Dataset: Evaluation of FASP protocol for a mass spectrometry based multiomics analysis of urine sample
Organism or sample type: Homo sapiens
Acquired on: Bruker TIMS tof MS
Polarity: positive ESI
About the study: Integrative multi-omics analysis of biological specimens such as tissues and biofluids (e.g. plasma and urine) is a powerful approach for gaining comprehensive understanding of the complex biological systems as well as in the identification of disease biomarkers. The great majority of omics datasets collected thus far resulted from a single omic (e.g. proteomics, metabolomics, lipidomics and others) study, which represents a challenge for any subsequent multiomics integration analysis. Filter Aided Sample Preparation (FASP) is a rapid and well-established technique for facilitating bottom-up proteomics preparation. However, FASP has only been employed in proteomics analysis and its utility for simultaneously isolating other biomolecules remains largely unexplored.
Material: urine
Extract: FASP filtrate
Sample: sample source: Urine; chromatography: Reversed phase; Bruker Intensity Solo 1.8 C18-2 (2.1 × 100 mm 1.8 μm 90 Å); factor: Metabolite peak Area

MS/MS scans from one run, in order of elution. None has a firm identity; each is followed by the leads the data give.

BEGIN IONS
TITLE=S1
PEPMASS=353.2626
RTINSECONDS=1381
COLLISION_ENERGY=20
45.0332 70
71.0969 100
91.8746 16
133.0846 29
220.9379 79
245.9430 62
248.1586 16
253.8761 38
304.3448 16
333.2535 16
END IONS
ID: Best ion formula, uncertain: C21H37O4+. This ion alone may not settle the call. Much of the strong signal is not assigned to this ion.

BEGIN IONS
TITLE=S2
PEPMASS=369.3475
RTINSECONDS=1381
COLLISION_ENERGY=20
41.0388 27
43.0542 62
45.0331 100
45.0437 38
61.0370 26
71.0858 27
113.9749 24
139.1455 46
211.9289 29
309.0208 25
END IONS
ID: Small ions: 139.1455 C10H19+, 71.0858 C5H11+, 45.0331 C2H5O+, 43.0542 C3H7+, 41.0388 C3H5+. Formula candidates: C22H45N2O2+, score 0.25. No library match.

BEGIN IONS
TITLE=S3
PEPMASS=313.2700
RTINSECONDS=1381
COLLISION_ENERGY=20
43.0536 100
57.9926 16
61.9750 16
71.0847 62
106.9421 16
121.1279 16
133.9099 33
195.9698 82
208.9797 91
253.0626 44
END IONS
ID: Best ion formula, uncertain: C19H37O3+. This scan alone may not settle the call. Much of the strong signal is not assigned to this ion.

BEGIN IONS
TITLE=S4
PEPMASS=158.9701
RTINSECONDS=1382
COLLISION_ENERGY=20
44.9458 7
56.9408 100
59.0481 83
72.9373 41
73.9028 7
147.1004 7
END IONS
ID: Likely inorganic or metal-containing ion. (p = 0.80)

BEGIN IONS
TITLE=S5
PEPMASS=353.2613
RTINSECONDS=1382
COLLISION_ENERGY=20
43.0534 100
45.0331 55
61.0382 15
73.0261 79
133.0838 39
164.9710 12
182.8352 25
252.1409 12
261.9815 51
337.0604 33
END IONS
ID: Small ions: 45.0331 C2H5O+, 43.0534 C3H7+. No confident formula. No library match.

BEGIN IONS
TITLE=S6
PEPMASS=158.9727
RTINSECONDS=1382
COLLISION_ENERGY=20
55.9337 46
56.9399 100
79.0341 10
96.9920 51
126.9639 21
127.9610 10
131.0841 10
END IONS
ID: Likely inorganic or metal-containing ion. (p = 0.65)

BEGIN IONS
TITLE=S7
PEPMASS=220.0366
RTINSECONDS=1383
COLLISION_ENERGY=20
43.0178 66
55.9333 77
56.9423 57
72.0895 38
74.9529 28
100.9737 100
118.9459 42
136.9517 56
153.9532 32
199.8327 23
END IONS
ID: Likely inorganic or metal-containing ion. (p = 0.65) The spectrum may be mixed.

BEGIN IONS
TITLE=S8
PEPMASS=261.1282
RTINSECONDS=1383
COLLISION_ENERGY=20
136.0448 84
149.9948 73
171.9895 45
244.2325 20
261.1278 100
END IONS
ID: Best ion formula, uncertain: C10H22NaO6+. This ion alone may not settle the call. Much of the strong signal is not assigned to this ion.

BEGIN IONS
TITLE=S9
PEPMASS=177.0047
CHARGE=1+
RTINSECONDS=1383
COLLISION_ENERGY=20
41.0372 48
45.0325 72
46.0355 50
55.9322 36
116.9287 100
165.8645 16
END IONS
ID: Small ions: 45.0325 C2H5O+, 41.0372 C3H5+. No confident formula. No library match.

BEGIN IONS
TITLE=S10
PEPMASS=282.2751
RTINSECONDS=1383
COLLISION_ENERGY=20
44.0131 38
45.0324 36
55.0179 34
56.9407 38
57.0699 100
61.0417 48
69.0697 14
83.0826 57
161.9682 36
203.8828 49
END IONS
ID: Best ion formula, uncertain: C18H36NO+. This scan alone may not settle the call. Much of the strong signal is not assigned to this ion.

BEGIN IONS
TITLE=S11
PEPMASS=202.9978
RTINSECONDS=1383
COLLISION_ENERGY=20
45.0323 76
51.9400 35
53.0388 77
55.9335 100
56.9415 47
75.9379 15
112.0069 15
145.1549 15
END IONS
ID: Likely iron adduct ion: FeC6H11O4+. This scan alone may not settle the call. (p = 0.77)

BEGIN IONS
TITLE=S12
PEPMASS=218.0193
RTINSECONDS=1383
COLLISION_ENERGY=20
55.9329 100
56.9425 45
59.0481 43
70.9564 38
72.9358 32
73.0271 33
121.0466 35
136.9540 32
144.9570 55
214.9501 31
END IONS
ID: Likely inorganic or metal-containing ion. (p = 0.65)

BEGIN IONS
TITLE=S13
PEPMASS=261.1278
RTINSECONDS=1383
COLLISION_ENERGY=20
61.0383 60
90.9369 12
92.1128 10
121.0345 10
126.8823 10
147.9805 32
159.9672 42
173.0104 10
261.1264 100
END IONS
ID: Best ion formula, uncertain: C10H22NaO6+. This ion alone may not settle the call. Much of the strong signal is not assigned to this ion.

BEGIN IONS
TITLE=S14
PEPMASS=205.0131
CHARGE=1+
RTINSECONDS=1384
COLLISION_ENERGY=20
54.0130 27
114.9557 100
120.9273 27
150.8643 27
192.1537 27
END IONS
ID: Likely inorganic or metal-containing ion. (p = 0.65)

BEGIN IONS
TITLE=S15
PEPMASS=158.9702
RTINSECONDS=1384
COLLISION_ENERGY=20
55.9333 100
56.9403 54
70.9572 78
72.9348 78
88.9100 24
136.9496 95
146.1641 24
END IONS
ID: Likely inorganic or metal-containing ion. (p = 0.80)

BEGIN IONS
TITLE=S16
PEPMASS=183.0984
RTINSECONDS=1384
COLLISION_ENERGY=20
54.0340 100 C3H4N+
69.0559 18
108.9835 18
160.9263 18
END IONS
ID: Best ion formula, uncertain: C6H11N6O+. (p = 0.64).
Ranked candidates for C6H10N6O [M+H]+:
dacarbazine, CN(C)N=Nc1[nH]cnc1C(N)=O (0.34)
3,3-bis(azidomethyl)-2-methyloxetane, CC1OCC1(CN=[N+]=[N-])CN=[N+]=[N-] (0.03)
something else (0.63)

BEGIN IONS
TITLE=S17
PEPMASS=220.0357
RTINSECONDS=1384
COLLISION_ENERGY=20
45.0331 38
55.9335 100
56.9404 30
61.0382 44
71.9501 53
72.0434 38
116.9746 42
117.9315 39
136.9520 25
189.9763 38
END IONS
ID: Likely inorganic or metal-containing ion. (p = 0.65)

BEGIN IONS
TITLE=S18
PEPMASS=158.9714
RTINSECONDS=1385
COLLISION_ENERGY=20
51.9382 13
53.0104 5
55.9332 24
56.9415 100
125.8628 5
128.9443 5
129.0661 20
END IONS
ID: Likely inorganic or metal-containing ion. (p = 0.65)

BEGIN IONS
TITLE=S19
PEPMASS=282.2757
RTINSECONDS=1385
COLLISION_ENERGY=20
45.0325 100 C2H5O+
57.0688 37 C4H9+
59.0473 41 C3H7O+
61.0370 45
69.0697 88 C5H9+
81.0665 33
119.9410 33
121.0982 58
235.9478 29
239.0316 32
END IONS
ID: Composition C18H36NO+; not identified further. This scan alone may not settle the call. (p = 0.93)

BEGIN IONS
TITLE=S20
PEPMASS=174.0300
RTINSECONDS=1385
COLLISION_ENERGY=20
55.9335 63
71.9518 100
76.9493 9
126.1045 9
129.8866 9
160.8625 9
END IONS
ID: Likely inorganic or metal-containing ion. (p = 0.65)

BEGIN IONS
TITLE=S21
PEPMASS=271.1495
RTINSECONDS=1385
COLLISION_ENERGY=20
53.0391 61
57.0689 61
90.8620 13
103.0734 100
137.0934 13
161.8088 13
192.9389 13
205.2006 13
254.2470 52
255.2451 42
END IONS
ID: Small ions: 57.0689 C4H9+, 53.0391 C4H5+. No confident formula. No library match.

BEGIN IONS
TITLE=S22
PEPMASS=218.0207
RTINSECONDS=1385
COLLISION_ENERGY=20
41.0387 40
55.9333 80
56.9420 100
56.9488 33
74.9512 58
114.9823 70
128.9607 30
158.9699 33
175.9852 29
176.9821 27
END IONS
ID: Likely inorganic or metal-containing ion. (p = 0.65)

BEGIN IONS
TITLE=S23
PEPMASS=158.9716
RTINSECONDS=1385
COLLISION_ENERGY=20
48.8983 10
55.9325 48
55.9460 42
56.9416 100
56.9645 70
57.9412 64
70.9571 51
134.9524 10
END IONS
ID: Likely inorganic or metal-containing ion. (p = 0.65)

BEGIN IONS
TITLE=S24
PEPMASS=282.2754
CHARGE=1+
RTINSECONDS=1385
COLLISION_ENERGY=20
41.0386 17 C3H5+
43.0165 5 C2H3O+
45.0325 100 C2H5O+
55.0547 14 C4H7+
56.0577 12
57.0700 23 C4H9+
69.0310 14
107.9425 3
115.9379 10
157.0756 11
END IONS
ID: Composition C18H36NO+; not identified further. This scan alone may not settle the call. (p = 0.92)

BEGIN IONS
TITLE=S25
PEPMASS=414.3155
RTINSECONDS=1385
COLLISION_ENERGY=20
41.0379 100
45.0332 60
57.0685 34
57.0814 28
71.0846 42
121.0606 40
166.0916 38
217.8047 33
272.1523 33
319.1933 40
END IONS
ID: Small ions: 71.0846 C5H11+, 57.0685 C4H9+, 45.0332 C2H5O+, 41.0379 C3H5+. No confident formula. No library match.

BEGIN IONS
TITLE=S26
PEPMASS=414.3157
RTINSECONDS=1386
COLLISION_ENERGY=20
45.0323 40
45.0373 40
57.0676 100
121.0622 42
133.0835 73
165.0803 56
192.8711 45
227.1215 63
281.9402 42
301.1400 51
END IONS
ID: Small ions: 45.0323 C2H5O+. No confident formula. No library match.

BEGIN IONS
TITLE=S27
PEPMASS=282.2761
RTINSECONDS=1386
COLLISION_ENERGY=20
43.0174 57 C2H3O+
45.0325 100 C2H5O+
54.0092 24
69.0679 25 C5H9+
81.0688 27 C6H9+
83.0825 25
97.0992 24 C7H13+
130.9781 25
133.0815 31
148.9878 27
END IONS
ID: Composition C18H36NO+; not identified further. This scan alone may not settle the call. (p = 0.93).
Ranked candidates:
Palmitoylethanolamide, CCCCCCCCCCCCCCCC(=O)NCCO as [M+H-H2O]+ (0.09)
CC[N+](C)(CC)CCOCCC1CCC2CC1C2(C)C as [M]+ (0.04)
something else (0.87)

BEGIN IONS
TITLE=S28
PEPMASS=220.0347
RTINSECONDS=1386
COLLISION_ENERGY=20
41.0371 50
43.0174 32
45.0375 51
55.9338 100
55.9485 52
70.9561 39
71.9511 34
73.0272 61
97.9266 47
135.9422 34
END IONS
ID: Small ions: 73.0272 C3H5O2+, 43.0174 C2H3O+, 41.0371 C3H5+. No confident formula. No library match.

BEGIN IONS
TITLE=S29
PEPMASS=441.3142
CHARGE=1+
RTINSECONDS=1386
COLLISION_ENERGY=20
45.0322 100 C2H5O+
57.0678 27 C4H9+
61.0372 30
71.0844 47 C5H11+
172.0362 32
209.1130 27
236.8825 22
247.2132 21
271.1495 26 C14H23O5+
337.9008 21
END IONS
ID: Best ion formula, uncertain: C25H45O6+. This scan alone may not settle the call. (p = 0.72).
Ranked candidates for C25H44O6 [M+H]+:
CCCCCCCCCc1ccc(OCCOCCOCCOCCOCCO)cc1 (0.28)
CCCCCCCCCc1ccccc1OCCOCCOCCOCCOCCO (0.04)
something else (0.68)

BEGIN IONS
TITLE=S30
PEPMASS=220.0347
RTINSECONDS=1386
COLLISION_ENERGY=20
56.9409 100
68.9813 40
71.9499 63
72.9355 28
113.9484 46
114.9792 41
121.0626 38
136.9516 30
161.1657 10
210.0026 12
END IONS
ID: Likely inorganic or metal-containing ion. (p = 0.65)

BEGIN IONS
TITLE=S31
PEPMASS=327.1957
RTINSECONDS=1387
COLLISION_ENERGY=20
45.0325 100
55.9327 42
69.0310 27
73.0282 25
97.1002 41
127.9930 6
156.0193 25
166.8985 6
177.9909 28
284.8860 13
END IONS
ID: Small ions: 97.1002 C7H13+, 73.0282 C3H5O2+, 45.0325 C2H5O+. No confident formula. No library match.

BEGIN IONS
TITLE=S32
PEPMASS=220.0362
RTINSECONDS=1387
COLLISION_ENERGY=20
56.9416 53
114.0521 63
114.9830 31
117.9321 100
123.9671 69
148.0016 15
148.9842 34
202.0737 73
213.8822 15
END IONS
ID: Likely inorganic or metal-containing ion. (p = 0.65)

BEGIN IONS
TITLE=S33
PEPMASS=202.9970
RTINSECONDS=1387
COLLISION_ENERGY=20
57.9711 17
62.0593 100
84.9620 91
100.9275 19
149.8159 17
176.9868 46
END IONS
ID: Likely inorganic or metal-containing ion. (p = 0.65)

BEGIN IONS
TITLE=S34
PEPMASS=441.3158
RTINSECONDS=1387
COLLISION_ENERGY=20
43.0536 16 C3H7+
45.0326 100 C2H5O+
53.0378 18 C4H5+
57.0693 34 C4H9+
71.0841 53 C5H11+
89.0582 23
120.0545 25
121.0692 20
135.0766 23
159.9285 16
END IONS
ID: Best ion formula, uncertain: C25H45O6+. This scan alone may not settle the call. (p = 0.72).
Ranked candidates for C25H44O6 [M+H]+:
CCCCCCCCCc1ccc(OCCOCCOCCOCCOCCO)cc1 (0.28)
CCCCCCCCCc1ccccc1OCCOCCOCCOCCOCCO (0.04)
something else (0.68)
